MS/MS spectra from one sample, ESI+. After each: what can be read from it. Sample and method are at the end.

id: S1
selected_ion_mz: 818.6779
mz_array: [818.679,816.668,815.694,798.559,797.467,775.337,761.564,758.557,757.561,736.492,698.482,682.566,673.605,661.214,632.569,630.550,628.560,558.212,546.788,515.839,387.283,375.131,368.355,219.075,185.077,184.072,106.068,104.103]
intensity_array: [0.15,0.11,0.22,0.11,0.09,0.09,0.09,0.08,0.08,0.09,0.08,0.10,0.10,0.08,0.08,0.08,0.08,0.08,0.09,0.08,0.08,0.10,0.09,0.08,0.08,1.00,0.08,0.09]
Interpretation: Tentative composition C46H94N2O7P+. The selected precursor is its M+1 isotope peak. Eluted at 7.8 min.

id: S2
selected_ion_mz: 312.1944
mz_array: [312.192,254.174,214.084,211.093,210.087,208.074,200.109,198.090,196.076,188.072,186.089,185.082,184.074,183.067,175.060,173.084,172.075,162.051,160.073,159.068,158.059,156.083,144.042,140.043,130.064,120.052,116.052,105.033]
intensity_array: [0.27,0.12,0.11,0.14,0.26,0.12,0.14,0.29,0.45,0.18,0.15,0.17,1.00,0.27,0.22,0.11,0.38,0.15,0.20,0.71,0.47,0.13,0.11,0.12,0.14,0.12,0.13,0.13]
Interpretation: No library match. Tentative formulas, best first: C20H26NO2+ (59% of fragment height). Top candidate: [M+H]+ of C20H25NO2. Under C20H26NO2+: assigned ions: 214.084 C13H12NO2+, 198.090 C13H12NO+, 196.076 C13H10NO+, 172.075 C11H10NO+, 158.059 C10H8NO+, 130.064 C9H8N+, 105.033 C7H5O+. Eluted at 6.5 min.

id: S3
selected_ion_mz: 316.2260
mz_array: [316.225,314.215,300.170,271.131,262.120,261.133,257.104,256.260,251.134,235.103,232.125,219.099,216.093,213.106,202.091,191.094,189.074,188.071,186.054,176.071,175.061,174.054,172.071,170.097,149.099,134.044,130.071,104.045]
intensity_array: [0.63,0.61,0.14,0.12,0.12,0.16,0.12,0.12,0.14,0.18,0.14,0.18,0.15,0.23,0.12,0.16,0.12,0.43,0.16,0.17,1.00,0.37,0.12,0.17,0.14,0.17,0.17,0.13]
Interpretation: Tentative composition C20H30NO2+. Much of the strong signal is not assigned to this ion. Eluted at 10.7 min.

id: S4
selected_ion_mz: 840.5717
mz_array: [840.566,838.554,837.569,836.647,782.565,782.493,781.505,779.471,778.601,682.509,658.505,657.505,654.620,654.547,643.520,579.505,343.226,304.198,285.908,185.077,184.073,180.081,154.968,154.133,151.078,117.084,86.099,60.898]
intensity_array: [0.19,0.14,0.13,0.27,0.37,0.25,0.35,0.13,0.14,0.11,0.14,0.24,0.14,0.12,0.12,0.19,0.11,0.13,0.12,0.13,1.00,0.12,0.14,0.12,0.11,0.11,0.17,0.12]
assignment: ["C46H83NO10P+ precursor",null,null,null,"C44H81NO8P+ (C2H2O2 lost)","C42H73NO10P+ (C4H10 lost)","C43H74O10P+ (C3H9N lost)",null,null,"C39H73NO6P+",null,null,"C44H80NO2+","C42H72NO4+","C41H72O3P+",null,null,null,null,null,null,"C13H10N+",null,null,null,null,null,null]
Interpretation: C46H83NO10P+; most likely C46H82NO10P as [M+H]+. No structure assigned. Eluted at 9.7 min.

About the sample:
Study organism: Homo sapiens
Mass spectrometer: maXis
Preparation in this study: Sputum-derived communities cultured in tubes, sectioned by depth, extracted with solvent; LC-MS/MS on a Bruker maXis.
Material: sputum culture section
Title: 3D WinCF Tubes
